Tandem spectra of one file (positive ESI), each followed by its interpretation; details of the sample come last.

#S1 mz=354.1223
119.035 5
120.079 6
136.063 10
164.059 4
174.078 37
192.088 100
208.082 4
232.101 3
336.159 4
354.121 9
Tentative composition C14H20N5O4S+. tR 121 s.
Peaks:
  136.063 C7H8N2O+•
  174.078 C8H8N5+
  192.088 C8H10N5O+
  354.121 C14H20N5O4S+ (precursor)

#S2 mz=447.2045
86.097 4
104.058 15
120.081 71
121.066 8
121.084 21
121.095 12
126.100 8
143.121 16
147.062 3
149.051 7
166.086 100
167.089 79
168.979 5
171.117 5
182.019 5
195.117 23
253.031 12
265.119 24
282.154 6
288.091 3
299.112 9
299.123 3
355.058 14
By mass alone: 121.066 C8H9O+, 120.081 C8H10N+. tR 121 s.

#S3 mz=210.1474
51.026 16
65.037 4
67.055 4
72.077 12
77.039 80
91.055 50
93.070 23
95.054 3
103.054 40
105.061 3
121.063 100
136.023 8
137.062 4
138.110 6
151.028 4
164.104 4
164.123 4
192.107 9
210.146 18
Ion formula C12H20NO2+; adduct and structure open. tR 122 s.
Peaks:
  67.055 C5H7+
  77.039 C6H5+
  91.055 C7H7+
  93.070 C7H9+
  103.054 C8H7+

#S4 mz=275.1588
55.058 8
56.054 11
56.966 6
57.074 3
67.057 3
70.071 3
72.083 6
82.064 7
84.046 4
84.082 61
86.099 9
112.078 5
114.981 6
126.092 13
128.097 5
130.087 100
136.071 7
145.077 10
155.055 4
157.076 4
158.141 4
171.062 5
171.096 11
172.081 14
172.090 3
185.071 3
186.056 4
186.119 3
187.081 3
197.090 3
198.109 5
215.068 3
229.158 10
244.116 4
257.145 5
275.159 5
Tentative formulas, best first: C12H23N2O5+, score 0.58. The first would be C12H22N2O5 as [M+H]+. If C12H23N2O5+: fragment formulas: 145.077 C9H9N2+, 130.087 C6H12NO2+, 126.092 C7H12NO+, 84.082 C5H10N+. tR 122 s.

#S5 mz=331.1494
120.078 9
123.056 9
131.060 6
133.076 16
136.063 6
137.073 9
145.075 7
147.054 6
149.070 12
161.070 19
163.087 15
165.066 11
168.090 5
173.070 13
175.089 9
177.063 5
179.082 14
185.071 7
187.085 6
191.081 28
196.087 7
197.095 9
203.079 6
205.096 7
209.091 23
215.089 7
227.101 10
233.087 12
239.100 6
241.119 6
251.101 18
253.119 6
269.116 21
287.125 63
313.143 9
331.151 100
C14H23N2O7+; most likely C14H22N2O7 as [M+H]+. No structure assigned. tR 122 s.
Structure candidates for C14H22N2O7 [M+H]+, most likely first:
  Nc1cc(NCC(=O)C(O)C(O)C(O)CO)ccc1OCCO (in silico): 10%
  not listed: 90%
Peaks:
  123.056 C6H7N2O+
  131.060 C8H7N2+
  133.076 C8H9N2+
  163.087 C9H11N2O+
  165.066 C8H9N2O2+
  179.082 C9H11N2O2+
  185.071 C11H9N2O+
  205.096 C11H13N2O2+
  215.089 C5H15N2O7+
  241.119 C11H17N2O4+ (loss of C3H6O3)
  253.119 C12H17N2O4+ (loss of C2H6O3)
  287.125 C12H19N2O6+ (loss of C2H4O)
  331.151 C14H23N2O7+ (precursor)

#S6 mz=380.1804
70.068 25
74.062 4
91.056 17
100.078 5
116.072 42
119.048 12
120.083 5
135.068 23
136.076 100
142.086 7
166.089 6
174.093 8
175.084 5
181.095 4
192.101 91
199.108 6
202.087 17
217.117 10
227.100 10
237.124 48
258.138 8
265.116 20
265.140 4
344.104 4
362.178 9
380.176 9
Tentatively Tyr-Thr-Pro, CC(O)C(NC(=O)C(N)Cc1ccc(O)cc1)C(=O)N1CCCC1C(=O)O or a related isomer (C18H25N3O6, [M+H]+). tR 122 s.
Structure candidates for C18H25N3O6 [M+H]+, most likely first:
  Tyr-Thr-Pro, CC(O)C(NC(=O)C(N)Cc1ccc(O)cc1)C(=O)N1CCCC1C(=O)O: 60%
  Thr-Tyr-Pro, CC(O)C(N)C(=O)NC(Cc1ccc(O)cc1)C(=O)N1CCCC1C(=O)O: 4%
  not listed: 36%
Peaks:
  119.048 C6H5N3+•
  135.068 C8H9NO+•
  136.076 C8H10NO+
  142.086 C7H12NO2+
  192.101 C11H14NO2+
  199.108 C9H15N2O3+
  202.087 C12H12NO2+
  237.124 C12H17N2O3+
  265.140 C10H21N2O6+

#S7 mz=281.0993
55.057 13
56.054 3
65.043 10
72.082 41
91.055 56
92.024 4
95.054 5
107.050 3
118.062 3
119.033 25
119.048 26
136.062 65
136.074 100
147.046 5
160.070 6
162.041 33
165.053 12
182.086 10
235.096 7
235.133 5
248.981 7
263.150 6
Tentative composition C10H13N6O4+. tR 123 s.
Structure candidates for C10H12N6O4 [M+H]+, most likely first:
  3-hydroxy-2-(7H-purin-6-ylcarbamoylamino)butanoic acid, CC(O)C(NC(=O)Nc1ncnc2nc[nH]c12)C(=O)O: 44%
  not listed: 56%
Peaks:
  119.048 C6H5N3+•
  136.062 C5H6N5+
  162.041 C6H4N5O+
  235.096 C9H11N6O2+ (loss of CH2O2)

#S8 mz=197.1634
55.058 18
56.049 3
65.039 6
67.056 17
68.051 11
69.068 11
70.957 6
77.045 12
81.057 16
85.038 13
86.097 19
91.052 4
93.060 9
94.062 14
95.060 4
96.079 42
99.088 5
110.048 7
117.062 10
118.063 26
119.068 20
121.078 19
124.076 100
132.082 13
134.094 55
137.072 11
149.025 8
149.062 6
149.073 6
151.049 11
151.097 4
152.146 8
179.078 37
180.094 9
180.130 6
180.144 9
By mass alone: 86.097 C5H12N+, 65.039 C5H5+. tR 124 s.

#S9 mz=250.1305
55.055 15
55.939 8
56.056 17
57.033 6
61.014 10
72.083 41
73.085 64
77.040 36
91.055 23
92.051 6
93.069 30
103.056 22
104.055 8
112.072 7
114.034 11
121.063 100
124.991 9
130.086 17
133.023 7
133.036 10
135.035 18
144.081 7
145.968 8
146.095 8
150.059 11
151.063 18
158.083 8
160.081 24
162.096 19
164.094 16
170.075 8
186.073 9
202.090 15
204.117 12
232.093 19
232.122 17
By mass alone: 144.081 C10H10N+, 91.055 C7H7+, 57.033 C3H5O+, 55.055 C4H7+. tR 124 s.

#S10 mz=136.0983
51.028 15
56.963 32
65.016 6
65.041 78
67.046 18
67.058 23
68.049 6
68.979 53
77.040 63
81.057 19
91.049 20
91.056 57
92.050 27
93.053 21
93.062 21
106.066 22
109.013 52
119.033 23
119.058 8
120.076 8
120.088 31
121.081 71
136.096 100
By mass alone: 106.066 C7H8N+, 92.050 C6H6N+. tR 125 s.

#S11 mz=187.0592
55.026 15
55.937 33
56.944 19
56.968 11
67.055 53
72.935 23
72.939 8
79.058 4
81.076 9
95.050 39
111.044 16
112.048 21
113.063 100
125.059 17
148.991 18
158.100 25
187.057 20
By mass alone: 67.055 C5H7+. tR 125 s.

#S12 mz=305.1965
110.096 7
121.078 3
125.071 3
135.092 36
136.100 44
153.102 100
Possibly a dimer of the ion at 153.102. Tentative formulas, best first: C16H25N4O2+, score 0.22. By mass alone: 135.092 C8H11N2+, 110.096 C7H12N+. tR 125 s.

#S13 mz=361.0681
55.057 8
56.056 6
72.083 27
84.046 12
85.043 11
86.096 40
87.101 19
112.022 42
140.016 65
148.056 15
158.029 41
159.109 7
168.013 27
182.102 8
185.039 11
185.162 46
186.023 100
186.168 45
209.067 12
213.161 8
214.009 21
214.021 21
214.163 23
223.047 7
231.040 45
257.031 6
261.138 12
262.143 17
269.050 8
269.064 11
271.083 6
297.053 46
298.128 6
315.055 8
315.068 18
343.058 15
Tentative formulas, best first: C13H17N2O8S+, score 0.20. Neutral losses: H2O to 343.058, CH2O2 + H2O to 297.053. By mass alone: 86.096 C5H12N+. tR 125 s.

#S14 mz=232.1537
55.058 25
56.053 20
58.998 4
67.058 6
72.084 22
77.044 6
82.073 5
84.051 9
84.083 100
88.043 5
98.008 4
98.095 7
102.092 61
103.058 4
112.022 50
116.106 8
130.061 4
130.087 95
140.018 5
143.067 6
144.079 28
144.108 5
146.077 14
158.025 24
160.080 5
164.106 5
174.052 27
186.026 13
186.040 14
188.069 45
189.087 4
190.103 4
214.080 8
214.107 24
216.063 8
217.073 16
Ion formula C11H22NO4+; adduct and structure open. Some main peaks are unassigned, so the spectrum may be mixed. tR 126 s.

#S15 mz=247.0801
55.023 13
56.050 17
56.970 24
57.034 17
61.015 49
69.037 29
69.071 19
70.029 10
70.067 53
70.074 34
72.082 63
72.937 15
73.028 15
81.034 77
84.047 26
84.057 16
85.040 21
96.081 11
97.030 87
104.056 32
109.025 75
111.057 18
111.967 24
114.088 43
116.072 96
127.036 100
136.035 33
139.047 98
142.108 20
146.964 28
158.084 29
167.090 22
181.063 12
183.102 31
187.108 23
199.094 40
By mass alone: 142.108 C5H12N5+, 116.072 C5H10NO2+, 96.081 C6H10N+, 85.040 C3H5N2O+, 73.028 C3H5O2+, 70.029 C3H4NO+, 69.071 C5H9+, 57.034 C3H5O+, 56.050 C3H6N+. tR 126 s.

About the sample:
Source given for the study: vinegar
Mass spectrometer: Agilent 5977B,  TripleTOF5600
Material: commercial vinegar
Title: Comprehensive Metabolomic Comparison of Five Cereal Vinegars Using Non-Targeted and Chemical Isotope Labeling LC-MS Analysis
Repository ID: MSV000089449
